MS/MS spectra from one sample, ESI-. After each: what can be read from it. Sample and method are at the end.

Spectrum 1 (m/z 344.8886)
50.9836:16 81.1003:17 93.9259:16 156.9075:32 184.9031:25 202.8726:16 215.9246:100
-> Reads as inorganic or metal-containing ion.

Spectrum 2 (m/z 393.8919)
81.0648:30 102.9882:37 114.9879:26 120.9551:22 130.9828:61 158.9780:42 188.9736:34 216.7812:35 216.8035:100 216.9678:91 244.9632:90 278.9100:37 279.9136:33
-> Reads as inorganic or metal-containing ion.

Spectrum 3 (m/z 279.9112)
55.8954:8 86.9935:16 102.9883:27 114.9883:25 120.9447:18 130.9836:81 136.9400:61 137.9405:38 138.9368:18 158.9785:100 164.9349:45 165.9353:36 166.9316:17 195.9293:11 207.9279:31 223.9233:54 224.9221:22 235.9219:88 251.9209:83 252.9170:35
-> Reads as inorganic or metal-containing ion.

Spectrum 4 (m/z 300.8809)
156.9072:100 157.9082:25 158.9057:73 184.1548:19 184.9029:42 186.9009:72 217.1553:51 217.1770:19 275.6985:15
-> Reads as inorganic or metal-containing ion.

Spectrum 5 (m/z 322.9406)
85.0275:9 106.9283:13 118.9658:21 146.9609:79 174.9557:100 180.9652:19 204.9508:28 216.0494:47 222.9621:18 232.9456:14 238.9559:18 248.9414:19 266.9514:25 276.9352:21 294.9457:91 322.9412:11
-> Reads as inorganic or metal-containing ion.

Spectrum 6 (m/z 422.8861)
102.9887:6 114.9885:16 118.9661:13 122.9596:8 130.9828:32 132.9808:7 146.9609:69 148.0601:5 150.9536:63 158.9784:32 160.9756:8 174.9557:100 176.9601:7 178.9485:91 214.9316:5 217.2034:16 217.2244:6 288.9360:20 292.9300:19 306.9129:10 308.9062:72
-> Reads as inorganic or metal-containing ion.

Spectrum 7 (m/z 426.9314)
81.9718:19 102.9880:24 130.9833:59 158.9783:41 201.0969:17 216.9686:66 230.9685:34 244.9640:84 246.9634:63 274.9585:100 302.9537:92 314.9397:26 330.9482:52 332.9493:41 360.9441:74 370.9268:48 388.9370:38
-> Reads as inorganic or metal-containing ion.

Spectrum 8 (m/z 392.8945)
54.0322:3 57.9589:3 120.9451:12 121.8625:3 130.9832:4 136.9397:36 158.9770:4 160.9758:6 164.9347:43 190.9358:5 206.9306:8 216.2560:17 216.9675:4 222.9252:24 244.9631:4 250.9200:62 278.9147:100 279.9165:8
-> Reads as inorganic or metal-containing ion.

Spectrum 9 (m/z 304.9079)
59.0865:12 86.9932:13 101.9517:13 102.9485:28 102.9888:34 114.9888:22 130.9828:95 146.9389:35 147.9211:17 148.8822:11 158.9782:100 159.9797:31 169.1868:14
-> Reads as inorganic or metal-containing ion.

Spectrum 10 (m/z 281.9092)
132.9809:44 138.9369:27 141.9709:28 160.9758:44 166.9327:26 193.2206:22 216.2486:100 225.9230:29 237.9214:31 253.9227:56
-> Reads as inorganic or metal-containing ion.

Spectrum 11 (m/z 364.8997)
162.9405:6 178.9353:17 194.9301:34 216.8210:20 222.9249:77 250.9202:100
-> Reads as inorganic or metal-containing ion.

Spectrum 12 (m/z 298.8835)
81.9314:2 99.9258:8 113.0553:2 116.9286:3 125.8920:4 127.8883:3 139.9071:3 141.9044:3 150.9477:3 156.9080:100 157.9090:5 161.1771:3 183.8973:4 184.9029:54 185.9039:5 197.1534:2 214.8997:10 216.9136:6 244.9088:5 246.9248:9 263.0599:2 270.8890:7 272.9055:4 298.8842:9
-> Reads as inorganic or metal-containing ion.

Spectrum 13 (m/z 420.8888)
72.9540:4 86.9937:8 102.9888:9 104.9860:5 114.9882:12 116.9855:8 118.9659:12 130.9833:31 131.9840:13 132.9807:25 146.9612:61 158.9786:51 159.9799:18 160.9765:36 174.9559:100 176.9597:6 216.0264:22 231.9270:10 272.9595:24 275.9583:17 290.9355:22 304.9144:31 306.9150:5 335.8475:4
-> Reads as inorganic or metal-containing ion.

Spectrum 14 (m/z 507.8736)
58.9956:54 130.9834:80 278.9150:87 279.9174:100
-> Reads as inorganic or metal-containing ion.

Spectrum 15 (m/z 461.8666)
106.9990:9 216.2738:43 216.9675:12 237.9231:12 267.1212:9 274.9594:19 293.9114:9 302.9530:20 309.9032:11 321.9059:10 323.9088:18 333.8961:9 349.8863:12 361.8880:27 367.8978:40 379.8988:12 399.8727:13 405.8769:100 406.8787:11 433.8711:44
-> Reads as inorganic or metal-containing ion.
